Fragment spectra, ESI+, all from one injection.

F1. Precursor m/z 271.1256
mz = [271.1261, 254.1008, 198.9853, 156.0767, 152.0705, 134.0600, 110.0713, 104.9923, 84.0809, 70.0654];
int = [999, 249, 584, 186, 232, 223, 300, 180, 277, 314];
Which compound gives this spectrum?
Ion formula probably C10H20N2NaO5+. Another ion of the same compound would help confirm this. Retention 0.3 min.

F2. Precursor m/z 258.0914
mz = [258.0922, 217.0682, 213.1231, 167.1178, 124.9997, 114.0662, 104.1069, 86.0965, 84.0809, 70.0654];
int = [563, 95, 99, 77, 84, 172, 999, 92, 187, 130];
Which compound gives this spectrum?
By mass alone: 104.1069 C5H14NO+, 86.0965 C5H12N+, 84.0809 C5H10N+, 70.0654 C4H8N+. Possible markers: 104.1069 (choline), 84.0809 (lysine or pipecolate immonium). Candidate ion formulas, none certain: C10H16N3O3S+, score 0.36. Retention 0.3 min.

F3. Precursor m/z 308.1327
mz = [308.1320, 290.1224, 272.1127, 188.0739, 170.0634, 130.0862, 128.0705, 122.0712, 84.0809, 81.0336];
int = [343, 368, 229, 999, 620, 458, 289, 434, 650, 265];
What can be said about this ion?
Losses from the precursor: H2O to 290.1224, 2 H2O to 272.1127, C6H12O6 to 128.0705. Ion C12H22NO8+, likely [M+H]+ of C12H21NO8; structure open. This scan alone may not settle the call. Retention 0.3 min.
Possible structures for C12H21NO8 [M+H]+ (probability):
CC(C)CC(NC(=O)C1OC(O)C(O)C(O)C1O)C(=O)O (in silico) (0.10)
none of these (0.90)

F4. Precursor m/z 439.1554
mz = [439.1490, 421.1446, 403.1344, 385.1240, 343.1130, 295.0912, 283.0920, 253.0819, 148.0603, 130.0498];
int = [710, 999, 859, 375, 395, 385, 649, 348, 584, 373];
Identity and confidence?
Losses from the precursor: H2O to 421.1446, 2 H2O to 403.1344, 3 H2O to 385.1240. By mass alone: 130.0498 C5H8NO3+. Retention 0.3 min.

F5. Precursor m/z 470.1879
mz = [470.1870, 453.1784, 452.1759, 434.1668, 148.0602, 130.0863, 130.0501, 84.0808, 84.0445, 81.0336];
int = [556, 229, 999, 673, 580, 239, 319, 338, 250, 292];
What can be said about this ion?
Losses from the precursor: H2O to 452.1759, 2 H2O to 434.1668. By mass alone: 130.0501 C5H8NO3+, 84.0808 C5H10N+, 84.0445 C4H6NO+. Possible markers: 84.0808 (lysine or pipecolate immonium), 84.0445 (glutamate or glutamine fragment). Retention 0.3 min.

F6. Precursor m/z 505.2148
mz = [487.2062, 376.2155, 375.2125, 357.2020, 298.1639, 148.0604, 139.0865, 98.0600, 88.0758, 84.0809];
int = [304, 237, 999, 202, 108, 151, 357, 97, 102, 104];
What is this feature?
Losses from the precursor: H2O to 487.2062. By mass alone: 88.0758 C4H10NO+, 84.0809 C5H10N+. Candidate ion formulas, none certain: C25H33N2O9+, score 0.13. Retention 0.3 min.

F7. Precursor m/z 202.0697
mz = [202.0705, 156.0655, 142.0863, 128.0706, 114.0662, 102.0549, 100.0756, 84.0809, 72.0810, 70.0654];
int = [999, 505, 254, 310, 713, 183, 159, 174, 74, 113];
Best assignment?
Losses from the precursor: CH2O2 to 156.0655, C2H2O3 to 128.0706. Fragments: 156.0655 C7H10NO3+, 128.0706 C6H10NO2+, 102.0549 C4H8NO2+, 84.0809 C5H10N+. Ion C8H12NO5+, likely [M+H]+ of C8H11NO5; structure open. Class: Carboxylic acids and derivatives. Retention 0.3 min.

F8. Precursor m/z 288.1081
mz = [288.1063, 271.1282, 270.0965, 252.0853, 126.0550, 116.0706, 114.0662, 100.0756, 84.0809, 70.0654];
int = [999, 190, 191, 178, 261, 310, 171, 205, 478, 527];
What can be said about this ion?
Losses from the precursor: C6H10O5 to 126.0550. Ion formula probably C12H18NO7+. Retention 0.3 min.

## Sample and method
Species: Mus musculus
Mass spectrometer: Q Exactive
Study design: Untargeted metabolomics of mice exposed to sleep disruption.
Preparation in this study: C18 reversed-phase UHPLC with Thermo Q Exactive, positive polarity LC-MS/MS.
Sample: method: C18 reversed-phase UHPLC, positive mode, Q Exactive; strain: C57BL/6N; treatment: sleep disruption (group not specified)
Study: ONR MouseStudy
Accession: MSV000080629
